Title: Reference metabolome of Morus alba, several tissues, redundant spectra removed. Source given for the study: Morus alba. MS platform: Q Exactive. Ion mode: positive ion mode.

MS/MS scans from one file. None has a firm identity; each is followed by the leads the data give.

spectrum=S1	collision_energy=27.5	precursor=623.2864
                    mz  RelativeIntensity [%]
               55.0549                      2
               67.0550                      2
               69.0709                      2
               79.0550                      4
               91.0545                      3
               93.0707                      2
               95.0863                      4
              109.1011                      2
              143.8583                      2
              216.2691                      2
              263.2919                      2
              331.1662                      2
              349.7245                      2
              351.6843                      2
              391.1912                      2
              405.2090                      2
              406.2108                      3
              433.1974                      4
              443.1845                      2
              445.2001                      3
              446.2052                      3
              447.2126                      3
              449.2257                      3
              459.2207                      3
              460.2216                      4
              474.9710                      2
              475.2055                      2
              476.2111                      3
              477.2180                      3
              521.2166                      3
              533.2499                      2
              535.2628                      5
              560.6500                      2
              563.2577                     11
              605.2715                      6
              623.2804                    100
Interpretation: By mass alone: 109.1011 C8H13+, 91.0545 C7H7+. Commonly read as 91.0545 (benzyl or tropylium), though other structures fit. Formula: undetermined. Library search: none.

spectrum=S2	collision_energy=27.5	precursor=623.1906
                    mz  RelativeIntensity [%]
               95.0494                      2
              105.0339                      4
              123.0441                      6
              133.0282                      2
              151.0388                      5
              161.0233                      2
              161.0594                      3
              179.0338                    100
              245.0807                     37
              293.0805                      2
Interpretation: By mass alone: 151.0388 C8H7O3+, 123.0441 C7H7O2+. Formula: undetermined. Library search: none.

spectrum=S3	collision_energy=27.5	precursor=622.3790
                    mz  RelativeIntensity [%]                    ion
               53.0394                      2                C4H5+
               55.0550                      2                C4H7+
               57.0344                      3               C3H5O+
               61.0292                      4              C2H5O2+
               67.0551                      3                C5H7+
               69.0343                     13               C4H5O+
               69.0706                      3                C5H9+
               70.0658                      5               C4H8N+
               71.0500                      2               C4H7O+
               73.0291                      3              C3H5O2+
               79.0549                      2                C6H7+
               81.0342                      3               C5H5O+
               81.0705                      3                C6H9+
               85.0291                     18              C4H5O2+
               87.0445                      3              C4H7O2+
               91.0548                      2                C7H7+
               93.0707                      3                C7H9+
               94.0658                      3               C6H8N+
               95.0861                      2               C7H11+
               96.0812                      5              C6H10N+
               97.0289                      7              C5H5O2+
               99.0447                      2              C5H7O2+
              107.0858                      2               C8H11+
              108.0811                      3              C7H10N+
              109.0287                      3              C6H5O2+
              110.0968                      2              C7H12N+
              122.0967                      5              C8H12N+
              127.0391                      4              C6H7O3+
              136.1123                      1              C9H14N+
              149.0599                      1              C9H9O2+
              262.2530                     31             C18H32N+
              280.2635                     31            C18H34NO+
              298.2740                     22           C18H36NO2+
              442.3188                      4
              460.3272                     19 C24H46NO7+ (loss of C6H10O5)
              622.3795                    100 C30H56NO12+ (precursor)
Interpretation: Best ion formula, uncertain: C30H56NO12+. Estimated probability 0.83.

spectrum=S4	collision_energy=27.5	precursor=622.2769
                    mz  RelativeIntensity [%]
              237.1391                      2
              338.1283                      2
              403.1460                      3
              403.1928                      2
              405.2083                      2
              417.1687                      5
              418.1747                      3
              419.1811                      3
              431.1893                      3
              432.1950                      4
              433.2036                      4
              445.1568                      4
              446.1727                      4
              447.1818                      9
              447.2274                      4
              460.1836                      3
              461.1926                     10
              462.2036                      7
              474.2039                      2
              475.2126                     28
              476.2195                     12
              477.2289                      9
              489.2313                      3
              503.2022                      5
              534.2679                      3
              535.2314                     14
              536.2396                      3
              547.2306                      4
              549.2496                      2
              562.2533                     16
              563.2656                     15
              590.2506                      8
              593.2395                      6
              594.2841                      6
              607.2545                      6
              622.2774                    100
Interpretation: Precursor loses CO to 594.2841, CH4O to 590.2506, C6H10O4 to 476.2195. Formula: undetermined. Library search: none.

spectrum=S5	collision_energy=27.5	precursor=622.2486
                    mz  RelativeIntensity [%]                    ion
               67.0549                      2
               69.0341                      2
               69.0705                      3
               69.9450                      5
               79.0548                      2
               81.0340                      3
               81.0704                      4
               85.0290                      4              C4H5O2+
               91.0547                      4
               93.0704                      2
               95.0497                      2
               95.0860                      2
              105.0702                      2
              109.0289                      2
              123.0442                      4
              127.0392                      3
              128.0621                     13              C10H8+•
              143.0855                     22              C11H11+
              149.0596                      6              C9H9O2+
              171.0804                     54             C12H11O+
              173.0602                      4
              173.0963                      4
              185.0960                      8             C13H13O+
              203.1065                    100            C13H15O2+
              221.1179                      4
              303.2317                      2
              321.2430                      4
Interpretation: Ion C30H40NO13+, likely [M+NH4]+ of C30H36O13; structure open. Estimated probability 0.85.

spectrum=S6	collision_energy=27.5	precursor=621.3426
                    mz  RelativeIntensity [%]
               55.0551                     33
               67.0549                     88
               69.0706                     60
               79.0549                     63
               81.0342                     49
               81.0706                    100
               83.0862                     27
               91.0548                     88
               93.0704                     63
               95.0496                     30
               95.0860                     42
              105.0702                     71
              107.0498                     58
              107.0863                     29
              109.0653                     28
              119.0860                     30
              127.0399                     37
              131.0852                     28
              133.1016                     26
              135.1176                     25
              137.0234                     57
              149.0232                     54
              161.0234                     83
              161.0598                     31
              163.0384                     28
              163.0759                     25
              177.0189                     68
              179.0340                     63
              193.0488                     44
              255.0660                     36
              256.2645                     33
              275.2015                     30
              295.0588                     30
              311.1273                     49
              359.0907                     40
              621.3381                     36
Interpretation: By mass alone: 149.0232 C8H5O3+, 133.1016 C10H13+, 119.0860 C9H11+, 109.0653 C7H9O+, 107.0498 C7H7O+, 105.0702 C8H9+, 95.0860 C7H11+, 95.0496 C6H7O+, 93.0704 C7H9+, 91.0548 C7H7+, 83.0862 C6H11+. Commonly read as 149.0232 (phthalate), 91.0548 (benzyl or tropylium), though other structures fit. Formula: undetermined. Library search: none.

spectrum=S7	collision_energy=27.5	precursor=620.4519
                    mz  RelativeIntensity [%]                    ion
               55.0551                     31                C4H7+
               67.0550                     67                C5H7+
               69.0706                     36                C5H9+
               79.0550                     53                C6H7+
               81.0342                      8               C5H5O+
               81.0707                     49                C6H9+
               83.0496                      8               C5H7O+
               83.0860                     13               C6H11+
               91.0547                     51                C7H7+
               93.0704                     48                C7H9+
               95.0495                     19               C6H7O+
               95.0860                     37               C7H11+
               97.0653                     14               C6H9O+
               97.1015                     10               C7H13+
              105.0702                     33                C8H9+
              107.0494                     22               C7H7O+
              107.0860                     30               C8H11+
              109.1016                     30               C8H13+
              117.0701                     22                C9H9+
              119.0860                     44               C9H11+
              121.1013                     25               C9H13+
              131.0858                     22              C10H11+
              133.1012                     25              C10H13+
              135.0804                     17              C9H11O+
              137.0959                     18              C9H13O+
              139.1123                     14              C9H15O+
              145.1007                     20              C11H13+
              147.1169                     15              C11H15+
              149.0961                     18             C10H13O+
              159.1166                     17              C12H15+
              171.1166                     11              C13H15+
              203.1278                     16            C10H19O4+
              257.1902                      8             C18H25O+
              275.2007                    100            C18H27O2+
              293.2113                     40            C18H29O3+
              535.9166                      8
Interpretation: Best ion formula, uncertain: C36H62NO7+. Estimated probability 0.81.

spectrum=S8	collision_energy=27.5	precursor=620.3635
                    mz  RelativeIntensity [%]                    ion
               55.0186                      6               C3H3O+
               55.0551                     52                C4H7+
               57.0344                      3
               67.0551                     23                C5H7+
               69.0342                     10               C4H5O+
               69.0705                     11                C5H9+
               79.0549                     18                C6H7+
               81.0340                      3
               81.0704                     15                C6H9+
               83.0497                      4
               83.0862                     32               C6H11+
               91.0546                      6                C7H7+
               93.0703                      8                C7H9+
               97.1017                     85               C7H13+
              105.0700                      4
              107.0859                     24               C8H11+
              109.1015                      6               C8H13+
              117.0700                      4
              125.0962                     82              C8H13O+
              135.0806                      9              C9H11O+
              143.1066                      4
              153.0910                     24             C9H13O2+
              189.1120                     48             C9H17O4+
              227.1276                    100            C12H19O4+
              245.1382                      7            C12H21O5+
              356.6861                      3
              367.1496                      2
              379.2087                      8
              397.2220                     55            C21H33O7+
              398.8874                      3
              415.2322                     63            C21H35O8+
              416.2355                      3
              549.3040                     11
              567.3148                     25
              585.3285                     21 C30H49O11+ (loss of H2O + NH3)
              588.9177                      3
Interpretation: Best ion formula, uncertain: C30H54NO12+.

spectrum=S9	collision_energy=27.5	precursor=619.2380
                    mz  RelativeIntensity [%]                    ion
               69.0343                      5               C4H5O+
               69.0707                      3
               81.0341                      5               C5H5O+
               85.0291                      4              C4H5O2+
               91.0545                      4                C7H7+
               93.0703                      6                C7H9+
               95.0496                      2
               97.0286                      2
              103.0546                      4
              109.0287                      2
              121.0650                      7               C8H9O+
              127.0395                      3
              149.0597                    100              C9H9O2+
              161.0595                      6             C10H9O2+
              167.0703                     60             C9H11O3+
              173.0600                      5             C11H9O2+
              175.0752                      9            C11H11O2+
              191.0706                      3
              193.0859                      5            C11H13O3+
              199.0755                      3
              205.1226                      2
              215.0708                      2
              217.1223                      3
              233.0806                      2
              241.0865                      3
              297.1129                      5            C18H17O4+
              315.1228                      5            C18H19O5+
              339.1220                      3
              353.1751                      8            C22H25O4+
              377.1738                      4
              419.1857                      2
Interpretation: Best ion formula, uncertain: C31H39O13+. Estimated probability 0.57.

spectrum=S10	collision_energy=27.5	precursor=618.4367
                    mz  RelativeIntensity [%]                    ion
               54.9664                     13
               55.0550                     30                C4H7+
               67.0550                     50                C5H7+
               69.0706                     35                C5H9+
               79.0550                     60                C6H7+
               81.0705                     36                C6H9+
               83.0498                     20               C5H7O+
               87.0445                     80              C4H7O2+
               91.0548                     39                C7H7+
               92.0582                     15
               93.0705                     52                C7H9+
               95.0495                     15               C6H7O+
               95.0862                     21               C7H11+
               97.1015                     15               C7H13+
              105.0704                     37                C8H9+
              107.0496                     30               C7H7O+
              107.0860                     41               C8H11+
              109.0653                     12               C7H9O+
              119.0858                     46               C9H11+
              121.0652                     13               C8H9O+
              121.1017                     19               C9H13+
              125.0963                     17              C8H13O+
              131.0854                     13              C10H11+
              133.1012                     17              C10H13+
              145.1010                     16              C11H13+
              147.1171                     18              C11H15+
              149.0962                     36             C10H13O+
              273.1858                     32            C18H25O2+
              275.2009                     55            C18H27O2+
              291.1954                    100            C18H27O3+
              349.9471                     14
              561.1295                     15
Interpretation: Ion C36H60NO7+, likely [M+NH4]+ of C36H56O7; structure open. Estimated probability 0.79.

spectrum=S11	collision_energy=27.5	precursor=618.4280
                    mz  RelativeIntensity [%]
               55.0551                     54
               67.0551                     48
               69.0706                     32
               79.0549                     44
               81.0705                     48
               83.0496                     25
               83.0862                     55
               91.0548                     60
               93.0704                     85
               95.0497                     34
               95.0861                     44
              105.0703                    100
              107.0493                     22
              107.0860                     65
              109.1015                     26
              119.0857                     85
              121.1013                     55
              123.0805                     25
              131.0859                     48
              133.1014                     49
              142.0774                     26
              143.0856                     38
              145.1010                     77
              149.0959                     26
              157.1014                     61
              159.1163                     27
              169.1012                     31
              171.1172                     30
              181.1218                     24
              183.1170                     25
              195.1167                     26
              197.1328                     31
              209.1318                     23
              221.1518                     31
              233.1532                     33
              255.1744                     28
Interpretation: By mass alone: 171.1172 C13H15+, 169.1012 C13H13+, 157.1014 C12H13+, 149.0959 C10H13O+, 145.1010 C11H13+, 143.0856 C11H11+, 133.1014 C10H13+, 131.0859 C10H11+, 123.0805 C8H11O+, 121.1013 C9H13+, 119.0857 C9H11+, 109.1015 C8H13+, 107.0860 C8H11+, 107.0493 C7H7O+, 105.0703 C8H9+, 95.0861 C7H11+, 95.0497 C6H7O+, 93.0704 C7H9+, 91.0548 C7H7+, 83.0496 C5H7O+. Commonly read as 91.0548 (benzyl or tropylium), though other structures fit. Formula candidates: C36H61NO5P+ (73% of fragment height). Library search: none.

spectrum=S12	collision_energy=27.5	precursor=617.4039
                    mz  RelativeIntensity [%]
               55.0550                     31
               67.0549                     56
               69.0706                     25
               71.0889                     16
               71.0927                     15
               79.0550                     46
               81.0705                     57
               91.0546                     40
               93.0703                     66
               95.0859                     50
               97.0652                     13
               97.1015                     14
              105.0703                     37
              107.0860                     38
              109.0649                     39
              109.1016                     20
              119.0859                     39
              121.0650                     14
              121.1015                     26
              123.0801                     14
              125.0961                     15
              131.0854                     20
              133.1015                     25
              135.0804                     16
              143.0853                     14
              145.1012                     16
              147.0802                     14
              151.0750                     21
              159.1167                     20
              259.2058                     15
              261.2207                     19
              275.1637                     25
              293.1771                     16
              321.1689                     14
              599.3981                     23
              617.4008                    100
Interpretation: By mass alone: 159.1167 C12H15+, 147.0802 C10H11O+, 145.1012 C11H13+, 143.0853 C11H11+, 135.0804 C9H11O+, 133.1015 C10H13+, 131.0854 C10H11+, 125.0961 C8H13O+, 121.1015 C9H13+, 121.0650 C8H9O+, 119.0859 C9H11+, 109.1016 C8H13+, 109.0649 C7H9O+, 107.0860 C8H11+, 105.0703 C8H9+, 97.1015 C7H13+, 97.0652 C6H9O+, 95.0859 C7H11+, 93.0703 C7H9+, 91.0546 C7H7+, 81.0705 C6H9+. Commonly read as 91.0546 (benzyl or tropylium), though other structures fit. Formula: undetermined. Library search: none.

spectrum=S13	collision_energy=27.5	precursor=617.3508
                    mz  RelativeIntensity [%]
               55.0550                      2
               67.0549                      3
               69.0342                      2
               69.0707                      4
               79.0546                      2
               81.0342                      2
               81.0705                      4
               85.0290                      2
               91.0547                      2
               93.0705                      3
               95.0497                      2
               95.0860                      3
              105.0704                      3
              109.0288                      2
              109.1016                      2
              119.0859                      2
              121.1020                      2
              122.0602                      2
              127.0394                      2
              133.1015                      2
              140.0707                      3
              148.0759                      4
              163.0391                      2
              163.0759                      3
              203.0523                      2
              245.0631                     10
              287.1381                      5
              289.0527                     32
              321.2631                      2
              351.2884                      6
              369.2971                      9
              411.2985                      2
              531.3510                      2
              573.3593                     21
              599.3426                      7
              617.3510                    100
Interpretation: Precursor loses H2O to 599.3426. By mass alone: 140.0707 C7H10NO2+, 133.1015 C10H13+, 127.0394 C6H7O3+, 122.0602 C7H8NO+, 119.0859 C9H11+, 109.1016 C8H13+, 109.0288 C6H5O2+, 105.0704 C8H9+, 95.0860 C7H11+, 95.0497 C6H7O+, 93.0705 C7H9+, 91.0547 C7H7+, 85.0290 C4H5O2+, 79.0546 C6H7+. Formula: undetermined. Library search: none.

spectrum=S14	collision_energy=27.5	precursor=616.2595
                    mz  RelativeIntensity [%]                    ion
               55.0186                      5               C3H3O+
               65.0393                      3
               70.0658                      3
               75.0448                      5              C3H7O2+
               78.0470                      3
               79.0548                      4                C6H7+
               85.0291                      7              C4H5O2+
               91.0548                     16                C7H7+
               93.0339                     13               C6H5O+
               93.0705                      6                C7H9+
               95.0495                      6               C6H7O+
               97.0655                      3
              103.0546                     10                C8H7+
              105.0703                     14                C8H9+
              106.0417                     28              C7H6O+•
              107.0493                      4               C7H7O+
              115.0545                      3
              121.0650                     36               C8H9O+
              125.0596                     10              C7H9O2+
              131.0492                      3
              133.0649                     15               C9H9O+
              134.0361                      5
              137.0598                      4              C8H9O2+
              139.0755                      4
              148.0518                      5
              149.0598                     51              C9H9O2+
              153.0545                      3
              153.0907                     12             C9H13O2+
              161.0598                     26             C10H9O2+
              163.0758                      5            C10H11O2+
              166.0627                      3
              177.0546                     27             C10H9O3+
              181.0858                     22            C10H13O3+
              191.0702                     26            C11H11O3+
              193.0859                     22            C11H13O3+
              209.0808                    100            C11H13O4+
Interpretation: Tentatively COc1cc(C=CCO)cc(OC)c1OC(CO)C(O)c1cc(OC)c(OC2OC(CO)C(O)C(O)C2O)c(OC)c1 or a related isomer (C28H38O14, [M+NH4]+). Estimated probability 0.52.

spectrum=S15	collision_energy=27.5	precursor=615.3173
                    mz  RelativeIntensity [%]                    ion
              105.0703                      3
              133.0887                      9
              148.1120                    100             C10H14N+
Interpretation: Best ion formula, uncertain: C35H43N4O6+. Class: Carboxylic acids and derivatives. Estimated probability 0.73.

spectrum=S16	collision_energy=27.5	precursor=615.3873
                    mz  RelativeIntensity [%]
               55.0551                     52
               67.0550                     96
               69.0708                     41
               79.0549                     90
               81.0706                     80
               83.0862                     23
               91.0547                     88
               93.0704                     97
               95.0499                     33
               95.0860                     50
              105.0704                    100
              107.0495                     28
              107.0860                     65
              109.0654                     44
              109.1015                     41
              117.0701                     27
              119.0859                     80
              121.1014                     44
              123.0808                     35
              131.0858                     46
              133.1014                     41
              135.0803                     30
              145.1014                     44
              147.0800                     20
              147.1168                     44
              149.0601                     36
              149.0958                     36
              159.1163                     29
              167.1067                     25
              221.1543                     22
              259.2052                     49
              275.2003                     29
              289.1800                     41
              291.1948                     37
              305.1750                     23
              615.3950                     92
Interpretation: By mass alone: 147.1168 C11H15+, 145.1014 C11H13+, 135.0803 C9H11O+, 133.1014 C10H13+, 131.0858 C10H11+, 123.0808 C8H11O+, 121.1014 C9H13+, 119.0859 C9H11+, 117.0701 C9H9+, 109.1015 C8H13+, 109.0654 C7H9O+, 107.0860 C8H11+, 107.0495 C7H7O+, 105.0704 C8H9+, 95.0860 C7H11+, 93.0704 C7H9+, 91.0547 C7H7+. Commonly read as 91.0547 (benzyl or tropylium), though other structures fit. Formula: undetermined. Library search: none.
